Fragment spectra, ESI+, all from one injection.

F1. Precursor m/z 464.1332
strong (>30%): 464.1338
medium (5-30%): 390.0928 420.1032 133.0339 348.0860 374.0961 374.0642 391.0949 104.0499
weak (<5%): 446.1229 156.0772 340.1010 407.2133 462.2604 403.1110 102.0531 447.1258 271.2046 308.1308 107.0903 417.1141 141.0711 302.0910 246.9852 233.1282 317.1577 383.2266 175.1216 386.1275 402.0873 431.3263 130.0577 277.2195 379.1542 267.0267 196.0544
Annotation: Neutral losses: H2O to 446.1229. By mass alone: 104.0499 C7H6N+. Formula: undetermined. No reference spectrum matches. Eluted at 3.8 min.

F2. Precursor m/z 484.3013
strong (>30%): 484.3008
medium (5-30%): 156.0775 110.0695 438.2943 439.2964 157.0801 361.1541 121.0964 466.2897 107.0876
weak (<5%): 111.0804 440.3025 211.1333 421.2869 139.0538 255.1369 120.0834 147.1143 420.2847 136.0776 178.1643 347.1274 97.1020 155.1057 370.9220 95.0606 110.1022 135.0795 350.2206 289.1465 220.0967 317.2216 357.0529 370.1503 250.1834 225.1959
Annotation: Neutral losses: H2O to 466.2897, CH2O2 + H2O to 420.2847. By mass alone: 111.0804 C7H11O+, 95.0606 C5H7N2+. Formula: undetermined. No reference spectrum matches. Eluted at 3.8 min.

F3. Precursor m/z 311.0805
strong (>30%): 156.0764 [C6H10N3O2+] 108.0447 [C6H6NO+]
medium (5-30%): 156.0114 [C6H6NO2S+] 311.0803 [C12H15N4O4S+ (precursor)] 173.0584 [C9H7N3O+•] 245.1029 [C12H13N4O2+ (loss of H2O2S)] 154.0612 [C6H8N3O2+] 92.0503 [C6H6N+] 218.0238 155.0676 157.0797 141.0540 [C7H9O3+] 230.0791
weak (<5%): 127.0503 [C5H7N2O2+] 157.0128 246.1052 109.0478 157.0474 110.0595 236.0339 174.0616 140.0445 124.0491 219.0268 99.0555 93.0579 158.0059
Annotation: [M+H]+ of C12H14N4O4S, probably Sulfadimethoxine, COc1cc(NS(=O)(=O)c2ccc(N)cc2)nc(OC)n1. Class: Benzene and substituted derivatives. Estimated probability 0.79. Eluted at 3.8 min.
Candidates for C12H14N4O4S [M+H]+, with the chance of each: Sulfadimethoxine, COc1cc(NS(=O)(=O)c2ccc(N)cc2)nc(OC)n1: 0.79 | sulphamoprine, COc1cc(OC)nc(NS(=O)(=O)c2ccc(N)cc2)n1: 0.09 | Sulfadoxine, COc1ncnc(NS(=O)(=O)c2ccc(N)cc2)c1OC: 0.05 | other: 0.07

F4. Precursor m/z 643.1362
strong (>30%): 333.0625
medium (5-30%): 334.0703 227.0996 602.0275 554.0794 408.0515 136.0904 [C4H14N3S+] 335.0477 160.0848 [C7H11N3Na+]
weak (<5%): 322.1294 384.0539 475.0721 311.1223 505.5549 319.0972 165.1283 467.7510 402.2139 632.2227 155.1172 [C8H15N2O+] 412.1115 406.1586 215.1418 442.7297 200.1392 [C9H18N3O2+] 373.2136 [C22H25N6+] 504.1345 248.9244 [C3H2N2NaO6S2+] 433.1516 493.6749 461.8800 213.1152 614.2401 84.0458 350.9785 520.8140
Annotation: Ion formula probably C24H28N8NaO8S2+. This scan alone may not settle the call. Estimated probability 0.78. Eluted at 3.9 min.

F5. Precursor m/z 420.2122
strong (>30%): 146.0966 [C10H12N+]
medium (5-30%): 120.0798 [C8H10N+] 166.0878 112.1136 147.0951 261.1236 [C14H17N2O3+] 262.1311 [C14H18N2O3+•] 105.0720 129.0706 [C10H9+] 273.1640 259.1813 342.1747 136.0393 [C7H6NO2+] 327.1445 159.0847 131.0034 146.0713 [C8H8N3+] 167.0271 227.1445 322.0470 191.0950 272.9977 159.1041 277.1250 282.0872 302.1093 136.0819 199.1245 229.1081 162.0332 143.0754 181.0978 [C9H13N2O2+] 227.1136 306.1061 171.1238 232.0938
Annotation: Ion formula probably C21H30N3O6+. Estimated probability 0.52. Eluted at 3.9 min.

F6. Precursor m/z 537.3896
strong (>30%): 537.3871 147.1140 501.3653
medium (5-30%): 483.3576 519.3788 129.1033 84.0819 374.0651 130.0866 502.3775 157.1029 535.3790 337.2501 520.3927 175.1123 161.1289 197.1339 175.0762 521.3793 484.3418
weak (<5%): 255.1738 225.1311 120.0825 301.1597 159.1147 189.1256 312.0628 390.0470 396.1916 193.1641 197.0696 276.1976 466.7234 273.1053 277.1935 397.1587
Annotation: Ion C30H53N2O6+, likely [M+H]+ of C30H52N2O6; structure open. Eluted at 3.9 min.

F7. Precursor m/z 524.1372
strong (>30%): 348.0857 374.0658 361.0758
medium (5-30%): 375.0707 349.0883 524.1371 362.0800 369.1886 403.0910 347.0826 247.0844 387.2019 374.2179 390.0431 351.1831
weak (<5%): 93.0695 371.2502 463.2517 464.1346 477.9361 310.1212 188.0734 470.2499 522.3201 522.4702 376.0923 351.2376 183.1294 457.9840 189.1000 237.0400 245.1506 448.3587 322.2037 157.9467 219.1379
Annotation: Formula candidates: C27H26NO8S+ 0.22. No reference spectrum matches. Eluted at 4.1 min.

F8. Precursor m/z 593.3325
strong (>30%): 344.1726 [C19H24N2O4+•] 343.1647 [C19H23N2O4+]
medium (5-30%): 593.3340 [C33H45N4O6+ (precursor)] 345.1758 468.2493 [C26H34N3O5+] 469.2553 [C26H35N3O5+•]
weak (<5%): 470.2599 591.3159 285.1590 346.1786 466.2295 271.1426 467.2402 301.1562
Annotation: Ion C33H45N4O6+, likely [M+H]+ of C33H44N4O6; structure open. Estimated probability 0.74. Eluted at 4.1 min.
Candidates for C33H44N4O6 [M+H]+, with the chance of each: CCC1=C(C)C(Cc2[nH]c(C=C3N=C(CC4NC(=O)C(C)C4CC)C(C)=C3CCC(=O)O)c(CCC(=O)O)c2C)NC1=O (in silico): 0.16 | other: 0.84

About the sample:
Organism or sample type: Mus musculus
Mass spectrometer: impact
Study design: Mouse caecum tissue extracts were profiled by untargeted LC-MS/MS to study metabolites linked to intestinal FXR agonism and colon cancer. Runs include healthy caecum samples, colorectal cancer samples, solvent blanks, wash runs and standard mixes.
Health: healthy
Method: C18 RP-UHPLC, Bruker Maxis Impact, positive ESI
Material: caecum tissue
Extract: methanol-water (1:1)
Study: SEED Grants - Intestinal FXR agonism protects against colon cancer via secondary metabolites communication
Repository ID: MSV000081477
